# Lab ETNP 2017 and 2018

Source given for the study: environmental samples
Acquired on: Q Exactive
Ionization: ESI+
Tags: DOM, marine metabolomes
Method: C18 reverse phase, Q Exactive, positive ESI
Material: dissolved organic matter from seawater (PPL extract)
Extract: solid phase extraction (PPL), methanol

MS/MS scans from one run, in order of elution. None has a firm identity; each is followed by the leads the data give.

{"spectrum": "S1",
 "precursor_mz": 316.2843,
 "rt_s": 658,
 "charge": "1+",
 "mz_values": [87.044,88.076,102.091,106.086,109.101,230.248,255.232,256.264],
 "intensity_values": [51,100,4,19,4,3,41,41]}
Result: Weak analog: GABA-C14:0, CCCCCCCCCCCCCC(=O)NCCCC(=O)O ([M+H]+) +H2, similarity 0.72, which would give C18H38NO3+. Formula candidates: C18H38NO3+ (score 0.86, explains 88%). The first would be C18H37NO3 as [M+H]+. Assuming C18H38NO3+: main product ions: 256.264 C16H34NO+, 255.232 C16H31O2+, 106.086 C4H12NO2+, 88.076 C4H10NO+, 87.044 C4H7O2+. Mass differences fit C2H4O2 to 256.264.

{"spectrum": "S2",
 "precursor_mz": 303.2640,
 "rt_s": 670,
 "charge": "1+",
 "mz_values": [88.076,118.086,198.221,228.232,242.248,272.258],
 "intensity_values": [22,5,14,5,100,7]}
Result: Best ion formula, uncertain: C16H35N2O3+. Estimated probability 0.80.
Annotated peaks: m/z 88.076 C4H10NO+; m/z 118.086 C5H12NO2+; m/z 198.221 C13H28N+; m/z 228.232 C14H30NO+ (loss of C2H5NO2); m/z 242.248 C15H32NO+ (loss of CH3NO2)

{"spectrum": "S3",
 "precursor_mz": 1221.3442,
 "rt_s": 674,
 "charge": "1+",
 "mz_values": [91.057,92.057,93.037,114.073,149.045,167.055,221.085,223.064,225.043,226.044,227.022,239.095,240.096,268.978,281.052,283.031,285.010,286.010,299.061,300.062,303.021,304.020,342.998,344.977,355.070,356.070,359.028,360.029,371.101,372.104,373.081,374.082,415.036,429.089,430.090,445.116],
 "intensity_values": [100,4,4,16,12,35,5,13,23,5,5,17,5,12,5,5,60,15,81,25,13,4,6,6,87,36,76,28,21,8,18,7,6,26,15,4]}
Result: Reads as siloxane background ion. Estimated probability 0.95.

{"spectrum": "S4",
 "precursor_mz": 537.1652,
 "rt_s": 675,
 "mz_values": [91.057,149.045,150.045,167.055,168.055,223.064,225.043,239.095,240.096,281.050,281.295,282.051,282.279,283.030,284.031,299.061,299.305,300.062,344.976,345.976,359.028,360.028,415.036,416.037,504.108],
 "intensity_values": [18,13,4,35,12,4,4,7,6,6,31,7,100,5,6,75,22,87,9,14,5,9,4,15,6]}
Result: Fragments with one fitting formula: 168.055 C10H6N3+, 149.045 C5H9O5+.

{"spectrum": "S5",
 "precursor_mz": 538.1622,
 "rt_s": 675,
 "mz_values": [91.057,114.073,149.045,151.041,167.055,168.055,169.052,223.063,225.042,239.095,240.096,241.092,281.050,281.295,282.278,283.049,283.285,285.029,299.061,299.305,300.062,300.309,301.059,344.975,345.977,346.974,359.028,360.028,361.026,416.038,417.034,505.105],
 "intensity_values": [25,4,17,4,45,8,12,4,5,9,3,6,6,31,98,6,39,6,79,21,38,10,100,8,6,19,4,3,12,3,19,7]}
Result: Fragments with one fitting formula: 168.055 C10H6N3+, 149.045 C5H9O5+.

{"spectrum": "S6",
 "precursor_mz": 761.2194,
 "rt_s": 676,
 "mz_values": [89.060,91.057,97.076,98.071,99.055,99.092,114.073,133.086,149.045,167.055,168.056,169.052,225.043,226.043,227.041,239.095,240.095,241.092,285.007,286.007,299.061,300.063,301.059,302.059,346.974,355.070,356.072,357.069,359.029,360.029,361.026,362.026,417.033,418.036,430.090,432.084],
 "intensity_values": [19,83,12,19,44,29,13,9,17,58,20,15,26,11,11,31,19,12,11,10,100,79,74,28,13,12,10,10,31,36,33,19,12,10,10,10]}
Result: Fragments with one fitting formula: 149.045 C5H9O5+, 133.086 C6H13O3+, 99.092 C5H11N2+, 99.055 C4H7N2O+, 98.071 C4H8N3+, 97.076 C5H9N2+, 89.060 C4H9O2+. Often a marker: 89.060 (polyethylene glycol unit); isomers are possible.

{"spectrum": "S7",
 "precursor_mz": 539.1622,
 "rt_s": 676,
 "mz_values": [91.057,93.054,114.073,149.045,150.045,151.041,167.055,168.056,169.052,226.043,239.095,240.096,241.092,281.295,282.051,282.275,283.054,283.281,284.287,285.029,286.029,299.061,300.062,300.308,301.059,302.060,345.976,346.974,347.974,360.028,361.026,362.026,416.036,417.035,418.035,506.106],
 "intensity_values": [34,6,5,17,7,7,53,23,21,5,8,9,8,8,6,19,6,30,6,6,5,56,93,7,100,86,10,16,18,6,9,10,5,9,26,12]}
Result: Fragments with one fitting formula: 168.056 C10H6N3+, 149.045 C5H9O5+, 93.054 C3H9O3+.

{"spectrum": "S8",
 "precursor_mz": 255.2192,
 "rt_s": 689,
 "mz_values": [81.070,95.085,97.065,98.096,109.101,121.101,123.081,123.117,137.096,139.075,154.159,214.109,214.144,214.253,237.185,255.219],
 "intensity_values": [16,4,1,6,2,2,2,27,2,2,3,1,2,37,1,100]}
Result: Fragments with one fitting formula: 154.159 C10H20N+, 98.096 C6H12N+.

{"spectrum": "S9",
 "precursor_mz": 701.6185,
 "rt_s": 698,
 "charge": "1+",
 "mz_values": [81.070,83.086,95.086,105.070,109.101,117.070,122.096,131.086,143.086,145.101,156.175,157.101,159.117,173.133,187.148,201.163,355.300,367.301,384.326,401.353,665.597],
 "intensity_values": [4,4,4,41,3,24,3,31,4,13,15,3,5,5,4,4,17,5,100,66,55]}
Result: Best ion formula, uncertain: C44H81N2O4+. Class: Fatty Acyls. Estimated probability 0.67.
Annotated peaks: m/z 105.070 C8H9+; m/z 117.070 C9H9+; m/z 131.086 C10H11+; m/z 143.086 C11H11+; m/z 145.101 C11H13+; m/z 156.175 C10H22N+; m/z 159.117 C12H15+; m/z 173.133 C13H17+; m/z 187.148 C14H19+; m/z 201.163 C15H21+; m/z 355.300 C25H39O+; m/z 384.326 C26H42NO+; m/z 401.353 C26H45N2O+; m/z 665.597 C44H77N2O2+ (loss of 2 H2O)
Candidates for C44H80N2O4 [M+H]+, with the chance of each: 0.32 CCCCCCC(O)CCCCCCCCCCC(=O)NCc1cccc(CNC(=O)CCCCCCCCCCC(O)CCCCCC)c1; 0.68 not listed

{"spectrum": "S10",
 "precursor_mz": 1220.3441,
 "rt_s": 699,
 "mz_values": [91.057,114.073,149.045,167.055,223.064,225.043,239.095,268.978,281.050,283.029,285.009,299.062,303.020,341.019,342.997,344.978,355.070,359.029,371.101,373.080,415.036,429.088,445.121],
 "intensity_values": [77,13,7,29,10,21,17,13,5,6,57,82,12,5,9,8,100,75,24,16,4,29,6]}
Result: Reads as siloxane background ion. Estimated probability 0.95.

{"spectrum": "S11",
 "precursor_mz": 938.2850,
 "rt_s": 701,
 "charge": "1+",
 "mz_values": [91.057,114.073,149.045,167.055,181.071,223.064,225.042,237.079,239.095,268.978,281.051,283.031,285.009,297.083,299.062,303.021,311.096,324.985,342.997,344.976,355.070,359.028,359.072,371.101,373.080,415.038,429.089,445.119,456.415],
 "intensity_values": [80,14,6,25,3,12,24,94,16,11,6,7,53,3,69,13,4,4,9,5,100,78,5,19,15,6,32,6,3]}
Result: Reads as siloxane background ion. Estimated probability 0.95.

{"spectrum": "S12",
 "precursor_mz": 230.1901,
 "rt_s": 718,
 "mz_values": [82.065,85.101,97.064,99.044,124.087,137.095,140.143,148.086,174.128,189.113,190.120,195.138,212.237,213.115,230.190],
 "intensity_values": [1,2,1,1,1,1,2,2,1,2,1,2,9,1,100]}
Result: Mass differences fit C4H8 to 174.128. Fragments with one fitting formula: 85.101 C6H13+, 82.065 C5H8N+.

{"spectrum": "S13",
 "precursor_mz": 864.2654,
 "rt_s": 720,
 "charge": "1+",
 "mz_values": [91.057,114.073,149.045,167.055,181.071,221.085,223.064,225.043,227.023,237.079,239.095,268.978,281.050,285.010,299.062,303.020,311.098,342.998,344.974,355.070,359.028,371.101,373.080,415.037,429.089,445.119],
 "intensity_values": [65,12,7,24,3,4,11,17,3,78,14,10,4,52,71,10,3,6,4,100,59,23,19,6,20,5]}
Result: Reads as siloxane background ion. Estimated probability 0.95.

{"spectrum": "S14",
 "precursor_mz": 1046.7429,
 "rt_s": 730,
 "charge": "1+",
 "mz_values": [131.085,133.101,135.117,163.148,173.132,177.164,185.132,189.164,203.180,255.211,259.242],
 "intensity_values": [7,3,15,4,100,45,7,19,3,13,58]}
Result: Fragments with one fitting formula: 173.132 C13H17+, 135.117 C10H15+, 131.085 C10H11+.

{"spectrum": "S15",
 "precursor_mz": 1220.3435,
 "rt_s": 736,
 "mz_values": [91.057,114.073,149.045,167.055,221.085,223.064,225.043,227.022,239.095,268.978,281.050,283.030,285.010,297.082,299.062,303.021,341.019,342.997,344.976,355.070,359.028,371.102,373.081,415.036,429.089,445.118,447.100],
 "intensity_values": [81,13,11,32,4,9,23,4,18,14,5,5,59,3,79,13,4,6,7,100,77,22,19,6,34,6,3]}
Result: Reads as siloxane background ion. Estimated probability 0.95.
